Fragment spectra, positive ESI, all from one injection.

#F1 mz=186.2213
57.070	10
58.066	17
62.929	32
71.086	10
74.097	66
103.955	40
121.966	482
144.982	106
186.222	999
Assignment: Ion formula probably C12H28N+. tR 706 s.

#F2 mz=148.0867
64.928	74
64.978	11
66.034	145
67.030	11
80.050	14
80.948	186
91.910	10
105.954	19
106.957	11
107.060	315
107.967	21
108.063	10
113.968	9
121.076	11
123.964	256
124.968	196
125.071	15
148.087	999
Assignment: Ion formula probably C8H10N3+. May be an in-source fragment. tR 708 s.

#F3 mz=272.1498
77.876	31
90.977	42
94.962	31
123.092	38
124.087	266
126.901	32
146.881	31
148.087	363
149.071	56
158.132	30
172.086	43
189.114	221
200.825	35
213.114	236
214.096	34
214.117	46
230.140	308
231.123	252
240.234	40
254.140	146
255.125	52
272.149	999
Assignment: Precursor loses H2O to 254.140, C2H2O to 230.140. Small ions: 148.087 C8H10N3+, 124.087 C6H10N3+, 123.092 C7H11N2+. Candidate ion formulas, none certain: C14H18N5O+, score 0.12. tR 708 s.

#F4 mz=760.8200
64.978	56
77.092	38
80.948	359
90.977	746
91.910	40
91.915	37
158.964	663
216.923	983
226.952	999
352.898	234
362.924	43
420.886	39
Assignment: Likely salt cluster ion: C10H10O20ClNa12+. Estimated probability 0.74. tR 709 s.

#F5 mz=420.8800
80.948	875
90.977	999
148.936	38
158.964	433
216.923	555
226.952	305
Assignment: Likely inorganic or metal-containing ion. Estimated probability 0.80. tR 709 s.

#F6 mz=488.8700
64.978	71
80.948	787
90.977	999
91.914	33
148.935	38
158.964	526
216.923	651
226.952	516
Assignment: Likely inorganic or metal-containing ion. Estimated probability 0.80. tR 709 s.

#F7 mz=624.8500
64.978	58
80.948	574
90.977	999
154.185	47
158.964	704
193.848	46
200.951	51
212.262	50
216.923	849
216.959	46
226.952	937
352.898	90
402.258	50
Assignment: Likely inorganic or metal-containing ion. Estimated probability 0.80. tR 709 s.

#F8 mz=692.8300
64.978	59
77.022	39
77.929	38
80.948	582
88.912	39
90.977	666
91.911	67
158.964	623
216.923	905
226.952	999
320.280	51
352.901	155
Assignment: Likely inorganic or metal-containing ion. Estimated probability 0.80. tR 709 s.

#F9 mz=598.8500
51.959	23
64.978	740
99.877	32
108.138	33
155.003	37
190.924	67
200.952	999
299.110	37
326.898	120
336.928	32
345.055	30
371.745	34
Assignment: Likely inorganic or metal-containing ion. Estimated probability 0.80. tR 710 s.

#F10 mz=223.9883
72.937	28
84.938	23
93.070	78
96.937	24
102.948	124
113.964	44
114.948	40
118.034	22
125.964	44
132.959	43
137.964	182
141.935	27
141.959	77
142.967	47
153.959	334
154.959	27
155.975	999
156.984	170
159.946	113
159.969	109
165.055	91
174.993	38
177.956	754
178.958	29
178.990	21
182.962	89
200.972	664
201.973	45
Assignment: Likely inorganic or metal-containing ion. Estimated probability 0.80. tR 710 s.

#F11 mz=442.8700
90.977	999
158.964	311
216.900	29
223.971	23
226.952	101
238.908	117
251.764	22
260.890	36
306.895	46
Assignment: Likely inorganic or metal-containing ion. Estimated probability 0.80. tR 711 s.

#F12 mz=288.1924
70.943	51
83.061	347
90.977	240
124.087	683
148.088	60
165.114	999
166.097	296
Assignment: Small ions: 165.114 C8H13N4+, 124.087 C6H10N3+, 83.061 C4H7N2+. tR 711 s.

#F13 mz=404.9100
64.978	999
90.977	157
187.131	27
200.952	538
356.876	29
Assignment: Likely inorganic or metal-containing ion. Estimated probability 0.80. tR 711 s.

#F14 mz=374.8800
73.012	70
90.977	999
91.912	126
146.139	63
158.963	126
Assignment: Likely inorganic or metal-containing ion. A better scan would help confirm this. Estimated probability 0.78. tR 711 s.

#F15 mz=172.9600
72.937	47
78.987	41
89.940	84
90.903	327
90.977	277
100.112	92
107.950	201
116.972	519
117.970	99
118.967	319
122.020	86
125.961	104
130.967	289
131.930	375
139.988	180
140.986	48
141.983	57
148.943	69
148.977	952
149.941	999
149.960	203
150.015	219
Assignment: Likely inorganic or metal-containing ion. Estimated probability 0.80. tR 712 s.

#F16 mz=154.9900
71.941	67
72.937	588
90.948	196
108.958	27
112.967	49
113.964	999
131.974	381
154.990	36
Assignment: Likely inorganic or metal-containing ion. Estimated probability 0.80. tR 712 s.

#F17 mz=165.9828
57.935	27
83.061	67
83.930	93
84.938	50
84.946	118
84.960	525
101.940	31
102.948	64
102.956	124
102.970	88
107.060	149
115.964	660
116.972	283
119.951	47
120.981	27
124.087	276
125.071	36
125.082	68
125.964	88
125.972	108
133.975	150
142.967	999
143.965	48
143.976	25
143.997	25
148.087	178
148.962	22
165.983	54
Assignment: Likely inorganic or metal-containing ion. Estimated probability 0.80. tR 713 s.

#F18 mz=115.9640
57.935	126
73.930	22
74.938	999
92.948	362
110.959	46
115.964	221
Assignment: Likely inorganic or metal-containing ion. Estimated probability 0.80. tR 714 s.

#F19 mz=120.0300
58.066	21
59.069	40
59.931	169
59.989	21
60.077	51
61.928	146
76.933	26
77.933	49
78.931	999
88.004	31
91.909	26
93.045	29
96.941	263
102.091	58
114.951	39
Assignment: Likely inorganic or metal-containing ion. Estimated probability 0.80. tR 714 s.

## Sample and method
Organism: Rattus norvegicus
Instrument: Q Exactive
Preparation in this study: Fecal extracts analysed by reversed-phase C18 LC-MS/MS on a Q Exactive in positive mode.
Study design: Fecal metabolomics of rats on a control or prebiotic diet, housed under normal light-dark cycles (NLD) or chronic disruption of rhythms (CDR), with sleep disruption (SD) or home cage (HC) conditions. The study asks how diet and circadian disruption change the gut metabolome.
This injection: setting: normal light-dark cycle; material: feces; treatment: prebiotic diet
Data set: ONR Primary - Rat - fecal
Tags: ONR, Stool, metabolomics, sleep, GNPS
